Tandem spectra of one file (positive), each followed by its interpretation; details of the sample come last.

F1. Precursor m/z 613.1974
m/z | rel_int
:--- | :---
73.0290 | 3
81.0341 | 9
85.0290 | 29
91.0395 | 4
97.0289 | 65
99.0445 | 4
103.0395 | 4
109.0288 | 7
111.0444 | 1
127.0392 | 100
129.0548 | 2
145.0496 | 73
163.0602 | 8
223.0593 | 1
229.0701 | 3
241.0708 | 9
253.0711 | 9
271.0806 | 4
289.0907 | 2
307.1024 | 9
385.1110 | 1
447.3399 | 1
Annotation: Ion formula probably C24H37O18+. (p = 0.83). tR 3.8 min.
Fragment ions: 307.1024 C12H19O9+ | 253.0711 C12H13O6+ | 241.0708 C11H13O6+ | 163.0602 C6H11O5+ | 145.0496 C6H9O4+ | 127.0392 C6H7O3+ | 109.0288 C6H5O2+ | 97.0289 C5H5O2+ | 91.0395 C3H7O3+ | 85.0290 C4H5O2+ | 81.0341 C5H5O+

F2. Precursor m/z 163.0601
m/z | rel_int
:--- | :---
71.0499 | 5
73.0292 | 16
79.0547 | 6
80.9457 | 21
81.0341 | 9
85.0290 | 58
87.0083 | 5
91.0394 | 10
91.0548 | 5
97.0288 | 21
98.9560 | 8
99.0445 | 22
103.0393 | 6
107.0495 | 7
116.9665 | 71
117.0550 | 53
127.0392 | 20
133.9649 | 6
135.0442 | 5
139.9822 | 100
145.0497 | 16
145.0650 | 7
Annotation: Composition C6H11O5+; not identified further. (p = 0.98). tR 3.8 min.
Fragment ions: 145.0497 C6H9O4+ (H2O lost) | 127.0392 C6H7O3+ (2 H2O lost) | 117.0550 C5H9O3+ (CH2O2 lost) | 103.0393 C4H7O3+ (C2H4O2 lost) | 99.0445 C5H7O2+ (CH2O2 + H2O lost) | 97.0288 C5H5O2+ (CH6O3 lost) | 91.0394 C3H7O3+ (C3H4O2 lost) | 87.0083 C3H3O3+ (C3H8O2 lost) | 85.0290 C4H5O2+ (C2H6O3 lost) | 81.0341 C5H5O+ (CH6O4 lost) | 73.0292 C3H5O2+ (C3H6O3 lost) | 71.0499 C4H7O+ (C2H4O4 lost)

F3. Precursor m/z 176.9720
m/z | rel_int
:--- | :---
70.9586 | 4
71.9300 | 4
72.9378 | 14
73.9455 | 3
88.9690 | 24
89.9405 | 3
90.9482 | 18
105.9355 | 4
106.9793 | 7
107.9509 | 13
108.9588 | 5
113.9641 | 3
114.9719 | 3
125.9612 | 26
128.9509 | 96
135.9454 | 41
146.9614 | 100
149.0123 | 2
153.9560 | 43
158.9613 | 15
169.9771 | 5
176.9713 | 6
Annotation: Likely inorganic or metal-containing ion. (p = 0.80). tR 3.8 min.

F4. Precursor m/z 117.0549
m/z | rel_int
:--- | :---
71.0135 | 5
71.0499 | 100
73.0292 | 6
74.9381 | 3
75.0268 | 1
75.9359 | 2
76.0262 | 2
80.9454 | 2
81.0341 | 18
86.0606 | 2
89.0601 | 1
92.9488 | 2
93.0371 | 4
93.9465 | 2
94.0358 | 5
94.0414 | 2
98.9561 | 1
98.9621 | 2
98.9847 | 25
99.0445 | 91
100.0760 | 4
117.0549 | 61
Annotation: Ion C5H9O3+, likely [M+H]+ of C5H8O3; structure open. (p = 0.72). tR 3.8 min.
Fragment ions: 117.0549 C5H9O3+ precursor | 99.0445 C5H7O2+ (H2O lost) | 81.0341 C5H5O+ (2 H2O lost) | 73.0292 C3H5O2+ (C2H4O lost) | 71.0499 C4H7O+ (CH2O2 lost) | 71.0135 C3H3O2+ (C2H6O lost)

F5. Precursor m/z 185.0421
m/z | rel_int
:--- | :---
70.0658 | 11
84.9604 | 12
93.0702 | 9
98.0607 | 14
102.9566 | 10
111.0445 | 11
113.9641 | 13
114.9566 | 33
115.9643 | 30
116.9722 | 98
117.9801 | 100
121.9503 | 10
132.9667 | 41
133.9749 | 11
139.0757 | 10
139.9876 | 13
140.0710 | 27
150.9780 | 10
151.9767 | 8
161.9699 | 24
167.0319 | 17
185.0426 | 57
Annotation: Losses from the precursor: H2O to 167.0319. tR 3.8 min.

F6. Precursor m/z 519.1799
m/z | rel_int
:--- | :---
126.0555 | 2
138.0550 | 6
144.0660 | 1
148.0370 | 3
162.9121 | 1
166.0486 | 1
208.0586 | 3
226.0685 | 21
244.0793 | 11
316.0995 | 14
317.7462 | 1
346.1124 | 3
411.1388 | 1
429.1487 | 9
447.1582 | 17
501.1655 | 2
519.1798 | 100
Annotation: Likely (NAG)(NAM)-None, CC(=O)NC1C(OC2C(CO)OC(O)C(NC(C)=O)C2OC(C)C(=O)O)OC(CO)C(O)C1O (C19H32N2O13, [M+Na]+). Class: Organooxygen compounds. (p = 0.75). tR 3.9 min.
Fragment ions: 519.1798 C19H32N2NaO13+ precursor | 429.1487 C16H26N2NaO10+ (C3H6O3 lost) | 411.1388 C16H24N2NaO9+ | 346.1124 C12H21NNaO9+ | 244.0793 C8H15NNaO6+ | 226.0685 C8H13NNaO5+ | 208.0586 C8H11NNaO4+ | 166.0486 C6H9NNaO3+ | 148.0370 C6H7NNaO2+ | 144.0660 C6H10NO3+ | 138.0550 C7H8NO2+ | 126.0555 C6H8NO2+
Ranked candidates for C19H32N2O13 [M+Na]+: (NAG)(NAM)-None, CC(=O)NC1C(OC2C(CO)OC(O)C(NC(C)=O)C2OC(C)C(=O)O)OC(CO)C(O)C1O (75%) | CC(=O)NC(C=O)C(OC(C)C(=O)O)C(OC1OC(CO)C(O)C(O)C1NC(C)=O)C(O)CO (10%) | beta-MurNAc-(1->4)-GlcpNAc, CC(=O)NC1C(O)OC(CO)C(OC2OC(CO)C(O)C(OC(C)C(=O)O)C2NC(C)=O)C1O (3%) | not listed (12%)

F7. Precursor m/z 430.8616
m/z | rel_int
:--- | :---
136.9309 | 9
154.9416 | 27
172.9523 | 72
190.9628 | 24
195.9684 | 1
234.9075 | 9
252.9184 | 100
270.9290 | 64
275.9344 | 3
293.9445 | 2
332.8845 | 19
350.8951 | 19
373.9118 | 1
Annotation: Likely inorganic or metal-containing ion. (p = 0.80). tR 3.9 min.

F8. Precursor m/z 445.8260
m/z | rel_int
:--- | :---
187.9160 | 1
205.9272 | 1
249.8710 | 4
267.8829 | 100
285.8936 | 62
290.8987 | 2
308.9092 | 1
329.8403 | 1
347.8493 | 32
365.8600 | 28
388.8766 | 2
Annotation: Likely inorganic or metal-containing ion. (p = 0.80). tR 3.9 min.

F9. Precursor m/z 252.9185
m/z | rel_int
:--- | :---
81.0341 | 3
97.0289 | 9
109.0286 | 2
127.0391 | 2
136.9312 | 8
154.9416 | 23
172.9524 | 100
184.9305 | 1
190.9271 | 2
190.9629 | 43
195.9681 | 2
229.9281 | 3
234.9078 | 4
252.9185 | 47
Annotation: Likely inorganic or metal-containing ion. (p = 0.80). tR 4.0 min.

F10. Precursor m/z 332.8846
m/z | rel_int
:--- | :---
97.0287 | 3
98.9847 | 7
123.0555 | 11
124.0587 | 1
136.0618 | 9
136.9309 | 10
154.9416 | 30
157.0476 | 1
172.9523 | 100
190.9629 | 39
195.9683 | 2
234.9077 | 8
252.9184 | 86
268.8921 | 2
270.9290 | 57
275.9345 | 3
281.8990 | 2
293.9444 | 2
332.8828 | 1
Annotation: Likely inorganic or metal-containing ion. (p = 0.80). tR 4.0 min.

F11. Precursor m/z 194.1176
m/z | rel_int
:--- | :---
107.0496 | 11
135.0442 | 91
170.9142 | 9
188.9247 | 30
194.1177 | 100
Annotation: Tentatively (4-carboxyphenyl)methyl-trimethylazanium, C[N+](C)(C)Cc1ccc(C(=O)O)cc1 (C11H16NO2, [M]+). (p = 0.66). tR 4.0 min.
Fragment ions: 194.1177 C11H16NO2+ precursor | 135.0442 C8H7O2+ (C3H9N lost) | 107.0496 C7H7O+ (C4H9NO lost)
Ranked candidates for C11H16NO2 [M]+: (4-carboxyphenyl)methyl-trimethylazanium, C[N+](C)(C)Cc1ccc(C(=O)O)cc1 (66%) | (3-carboxyphenyl)methyl-trimethylazanium, C[N+](C)(C)Cc1cccc(C(=O)O)c1 (3%) | not listed (31%)

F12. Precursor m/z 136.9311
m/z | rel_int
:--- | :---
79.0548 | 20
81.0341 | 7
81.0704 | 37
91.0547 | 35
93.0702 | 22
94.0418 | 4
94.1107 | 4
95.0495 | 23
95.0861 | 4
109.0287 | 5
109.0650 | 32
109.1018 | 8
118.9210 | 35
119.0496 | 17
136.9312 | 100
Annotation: Losses from the precursor: H2O to 118.9210. tR 4.1 min.

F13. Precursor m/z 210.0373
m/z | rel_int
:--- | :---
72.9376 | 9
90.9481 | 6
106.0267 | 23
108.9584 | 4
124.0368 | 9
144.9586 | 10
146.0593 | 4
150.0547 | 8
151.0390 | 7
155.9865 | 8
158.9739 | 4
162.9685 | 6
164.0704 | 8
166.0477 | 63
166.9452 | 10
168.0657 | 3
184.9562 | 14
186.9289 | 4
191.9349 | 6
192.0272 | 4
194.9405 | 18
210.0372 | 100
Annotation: Ion C7H9NNaO5+, likely [M+Na]+ of C7H9NO5; structure open. tR 4.1 min.

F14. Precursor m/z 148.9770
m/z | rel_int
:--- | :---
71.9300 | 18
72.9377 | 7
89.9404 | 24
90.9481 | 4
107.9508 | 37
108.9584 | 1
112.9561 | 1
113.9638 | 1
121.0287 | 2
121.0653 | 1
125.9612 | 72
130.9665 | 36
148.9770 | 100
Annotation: Likely inorganic or metal-containing ion. (p = 0.80). tR 4.2 min.

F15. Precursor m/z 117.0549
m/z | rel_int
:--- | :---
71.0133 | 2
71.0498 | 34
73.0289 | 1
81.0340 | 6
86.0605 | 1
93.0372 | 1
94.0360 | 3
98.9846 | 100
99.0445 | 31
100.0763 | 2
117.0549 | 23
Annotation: Ion C5H9O3+, likely [M+H]+ of C5H8O3; structure open. Some main peaks are unassigned, so the spectrum may be mixed. tR 4.2 min.

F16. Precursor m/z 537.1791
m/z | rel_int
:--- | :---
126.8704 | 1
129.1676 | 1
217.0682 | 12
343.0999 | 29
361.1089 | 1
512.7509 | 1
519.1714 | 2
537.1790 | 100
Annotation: Ion formula probably C20H34NaO15+. Class: Organooxygen compounds. (p = 0.54). tR 4.2 min.
Fragment ions: 537.1790 C20H34NaO15+ precursor | 519.1714 C20H32NaO14+ (H2O lost) | 343.0999 C13H20NaO9+ | 217.0682 C7H14NaO6+

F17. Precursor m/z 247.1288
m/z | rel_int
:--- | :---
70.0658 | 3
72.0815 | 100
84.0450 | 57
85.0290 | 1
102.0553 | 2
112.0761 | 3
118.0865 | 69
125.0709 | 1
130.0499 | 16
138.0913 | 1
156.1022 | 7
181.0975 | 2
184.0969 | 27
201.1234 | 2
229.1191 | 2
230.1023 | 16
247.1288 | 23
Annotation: Tentatively gamma-glutamylvaline, CC(C)C(NC(=O)CCC(N)C(=O)O)C(=O)O (C10H18N2O5, [M+H]+). Class: Carboxylic acids and derivatives. (p = 0.63). tR 4.2 min.
Fragment ions: 247.1288 C10H19N2O5+ precursor | 230.1023 C10H16NO5+ (NH3 lost) | 184.0969 C9H14NO3+ (CH5NO2 lost) | 156.1022 C8H14NO2+ (C2H5NO3 lost) | 130.0499 C5H8NO3+ | 118.0865 C5H12NO2+ | 84.0450 C4H6NO+ | 72.0815 C4H10N+
Ranked candidates for C10H18N2O5 [M+H]+: gamma-glutamylvaline, CC(C)C(NC(=O)CCC(N)C(=O)O)C(=O)O (63%) | 2-amino-5-[[(1S)-1-carboxybutyl]amino]-5-oxopentanoic acid, CCCC(NC(=O)CCC(N)C(=O)O)C(=O)O (4%) | not listed (33%)

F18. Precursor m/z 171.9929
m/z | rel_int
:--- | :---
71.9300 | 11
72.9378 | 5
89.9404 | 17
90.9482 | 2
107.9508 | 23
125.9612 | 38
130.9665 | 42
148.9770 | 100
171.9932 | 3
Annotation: Likely inorganic or metal-containing ion. (p = 0.80). tR 4.3 min.

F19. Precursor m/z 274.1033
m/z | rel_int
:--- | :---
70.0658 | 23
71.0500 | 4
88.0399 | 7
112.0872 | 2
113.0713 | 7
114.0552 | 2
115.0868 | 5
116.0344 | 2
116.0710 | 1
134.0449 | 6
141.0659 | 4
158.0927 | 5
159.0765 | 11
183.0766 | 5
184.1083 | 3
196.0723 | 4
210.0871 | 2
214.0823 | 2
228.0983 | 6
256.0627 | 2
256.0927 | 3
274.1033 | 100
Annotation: Ion formula probably C10H16N3O6+. (p = 0.81). tR 4.3 min.
Fragment ions: 274.1033 C10H16N3O6+ precursor | 256.0927 C10H14N3O5+ (H2O lost) | 228.0983 C9H14N3O4+ (CH2O2 lost) | 214.0823 C8H12N3O4+ (C2H4O2 lost) | 210.0871 C9H12N3O3+ (CH2O2 + H2O lost) | 196.0723 C8H10N3O3+ (C2H6O3 lost) | 184.1083 C8H14N3O2+ (C2H2O4 lost) | 183.0766 C8H11N2O3+ (C2H5NO3 lost) | 159.0765 C6H11N2O3+ | 158.0927 C6H12N3O2+ | 141.0659 C6H9N2O2+ | 134.0449 C4H8NO4+ | 116.0710 C5H10NO2+ | 116.0344 C4H6NO3+ | 115.0868 C5H11N2O+ | 114.0552 C5H8NO2+ | 113.0713 C5H9N2O+ | 112.0872 C5H10N3+ | 88.0399 C3H6NO2+ | 71.0500 C4H7O+ | 70.0658 C4H8N+

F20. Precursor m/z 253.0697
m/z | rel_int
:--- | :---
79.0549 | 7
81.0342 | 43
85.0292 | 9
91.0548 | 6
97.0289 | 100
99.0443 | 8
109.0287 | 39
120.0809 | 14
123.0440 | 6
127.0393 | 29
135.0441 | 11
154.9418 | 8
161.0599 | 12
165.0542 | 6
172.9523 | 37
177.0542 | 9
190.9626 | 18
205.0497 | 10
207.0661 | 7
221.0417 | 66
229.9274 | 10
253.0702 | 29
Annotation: Low-mass fragments fit 127.0393 C6H7O3+, 123.0440 C7H7O2+, 109.0287 C6H5O2+, 99.0443 C5H7O2+, 97.0289 C5H5O2+, 91.0548 C7H7+, 81.0342 C5H5O+, 79.0549 C6H7+. tR 4.4 min.

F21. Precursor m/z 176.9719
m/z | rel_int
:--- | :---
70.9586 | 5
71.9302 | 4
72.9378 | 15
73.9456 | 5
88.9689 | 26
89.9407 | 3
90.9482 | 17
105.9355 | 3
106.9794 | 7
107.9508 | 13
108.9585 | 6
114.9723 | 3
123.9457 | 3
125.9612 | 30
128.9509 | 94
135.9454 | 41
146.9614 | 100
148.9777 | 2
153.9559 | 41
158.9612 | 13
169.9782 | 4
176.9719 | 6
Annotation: Likely inorganic or metal-containing ion. (p = 0.80). tR 4.4 min.

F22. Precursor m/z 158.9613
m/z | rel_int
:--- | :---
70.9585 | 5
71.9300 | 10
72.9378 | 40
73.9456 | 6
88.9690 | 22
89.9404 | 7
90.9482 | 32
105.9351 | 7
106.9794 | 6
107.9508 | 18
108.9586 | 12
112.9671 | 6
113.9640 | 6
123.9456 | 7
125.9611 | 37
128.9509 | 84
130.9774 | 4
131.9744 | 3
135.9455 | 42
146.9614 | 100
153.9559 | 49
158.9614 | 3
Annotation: Likely inorganic or metal-containing ion. (p = 0.80). tR 4.4 min.

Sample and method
Species named by the depositors: Streptomyces
Mass spectrometer: Q Exactive
Data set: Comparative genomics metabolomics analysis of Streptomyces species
